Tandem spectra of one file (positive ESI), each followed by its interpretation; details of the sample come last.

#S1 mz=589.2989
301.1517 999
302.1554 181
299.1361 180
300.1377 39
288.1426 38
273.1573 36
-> [M+H]+ of C33H40N4O6; a weak lead is CCC1=C(C)C(=O)NC1=Cc1[nH]c(Cc2[nH]c(CC3=NC(=O)C(C)=C3CC)c(CCC(=O)O)c2C)c(C)c1CCC(=O)O or something close to it. Likely class: Tetrapyrroles and derivatives. It comes off at 9.7 min.
Peaks: 301.1517 C17H21N2O3+ | 299.1361 C17H19N2O3+
Structure candidates for C33H40N4O6 [M+H]+, most likely first: CCC1=C(C)C(=Cc2[nH]c(Cc3[nH]c(C=C4NC(=O)C(CC)=C4C)c(C)c3CCC(=O)O)c(CCC(=O)O)c2C)NC1=O (25%) | CCC1=C(C)C(=Cc2[nH]c(Cc3[nH]c(C=C4NC(=O)C(C)=C4CC)c(C)c3CCC(=O)O)c(CCC(=O)O)c2C)NC1=O (20%) | CCC1=C(C)C(=O)N=C1Cc1[nH]c(Cc2[nH]c(CC3=NC(=O)C(C)=C3CC)c(C)c2CCC(=O)O)c(CCC(=O)O)c1C (6%) | CCC1=C(C)C(=O)NC1=Cc1[nH]c(Cc2[nH]c(CC3=NC(=O)C(C)=C3CC)c(CCC(=O)O)c2C)c(C)c1CCC(=O)O (4%) | something else (45%)

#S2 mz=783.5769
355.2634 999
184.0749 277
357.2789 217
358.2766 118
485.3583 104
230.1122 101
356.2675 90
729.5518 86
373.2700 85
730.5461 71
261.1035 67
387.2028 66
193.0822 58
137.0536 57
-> Ion C48H79O8+, likely [M+H]+ of C48H78O8; structure open. A better scan would help confirm this. It comes off at 8.7 min.
Peaks: 485.3583 C31H49O4+ | 373.2700 C24H37O3+ | 357.2789 C24H37O2+ | 355.2634 C24H35O2+
Structure candidates for C48H78O8 [M+H]+, most likely first: CC(CCC(=O)O)C1CCC2C3C(O)CC4CC(OC(=O)CCC(C)C5CCC6C7C(O)CC8CC(O)CCC8(C)C7CC(O)C56C)CCC4(C)C3CCC12C (31%) | CC(CCC(=O)OC1CCC2(C)C(C1)CC(O)C1C2CC(O)C2(C)C(C(C)CCC(=O)O)CCC12)C1CCC2C3CCC4CC(O)CCC4(C)C3CC(O)C12C (8%) | CC(CCC(=O)OC1CCC2(C)C(C1)CC(O)C1C2CC(O)C2(C)C(C(C)CCC(=O)O)CCC12)C1CCC2C3C(O)CC4CC(O)CCC4(C)C3CCC12C (5%) | something else (56%)

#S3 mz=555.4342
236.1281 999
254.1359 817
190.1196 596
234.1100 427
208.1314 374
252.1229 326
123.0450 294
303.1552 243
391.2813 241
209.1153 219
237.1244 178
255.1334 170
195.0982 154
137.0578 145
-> Ion formula probably C31H59N2O6+. This ion alone may not settle the call. It comes off at 9.6 min.
Peaks: 303.1552 C13H23N2O6+ | 255.1334 C12H19N2O4+ | 254.1359 C13H20NO4+ | 252.1229 C13H18NO4+ | 236.1281 C13H18NO3+ | 234.1100 C13H16NO3+ | 209.1153 C12H17O3+ | 208.1314 C12H18NO2+

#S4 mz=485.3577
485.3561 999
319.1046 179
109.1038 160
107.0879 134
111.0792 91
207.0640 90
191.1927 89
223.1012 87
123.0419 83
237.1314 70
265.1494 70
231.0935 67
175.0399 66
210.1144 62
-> Ion formula probably C29H50NaO4+. This ion alone may not settle the call. It comes off at 8.6 min.

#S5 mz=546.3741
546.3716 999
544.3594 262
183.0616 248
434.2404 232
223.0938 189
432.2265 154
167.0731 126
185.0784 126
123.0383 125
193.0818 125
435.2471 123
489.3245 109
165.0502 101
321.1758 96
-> No confident match or formula. It comes off at 9.4 min.

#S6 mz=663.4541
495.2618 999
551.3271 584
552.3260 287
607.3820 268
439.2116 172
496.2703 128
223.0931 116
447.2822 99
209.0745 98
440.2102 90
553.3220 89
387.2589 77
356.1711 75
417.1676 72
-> Ion formula probably C42H64O4P+. Likely class: Organic phosphoric acids and derivatives. It comes off at 12.8 min.
Peaks: 551.3271 C34H48O4P+ | 496.2703 C30H41O4P+• | 495.2618 C30H40O4P+
Structure candidates for C42H63O4P [M+H]+, most likely first: Tris(2,4-di-tert-butylphenyl)phosphate, CC(C)(C)c1ccc(OP(=O)(Oc2ccc(C(C)(C)C)cc2C(C)(C)C)Oc2ccc(C(C)(C)C)cc2C(C)(C)C)c(C(C)(C)C)c1 (24%) | something else (76%)

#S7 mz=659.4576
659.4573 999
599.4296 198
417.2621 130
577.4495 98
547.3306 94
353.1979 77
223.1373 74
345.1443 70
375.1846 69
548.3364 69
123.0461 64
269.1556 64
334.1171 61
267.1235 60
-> Ion formula probably C36H64N2NaO7+. This spectrum alone may not be enough to confirm it. It comes off at 9.7 min.
Peaks: 659.4573 C36H64N2NaO7+ (precursor) | 577.4495 C32H62N2NaO5+ | 547.3306 C28H48N2NaO7+ | 417.2621 C25H37O5+ | 267.1235 C17H17NO2+•

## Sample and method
Listed for the study as a whole: Homo sapiens, Bacteria
Acquired on: Orbitrap Fusion
Study design: Fecal samples from patients with ulcerative colitis of varying endoscopic severity were profiled by metabolomics and TMT metaproteomics. The design compares severity groups (UC 1 to 5) based on clinical endoscopic scores.
Preparation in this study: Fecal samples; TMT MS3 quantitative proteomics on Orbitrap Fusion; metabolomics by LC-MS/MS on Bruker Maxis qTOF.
Title: UC Severity Multiomics MSV000082094
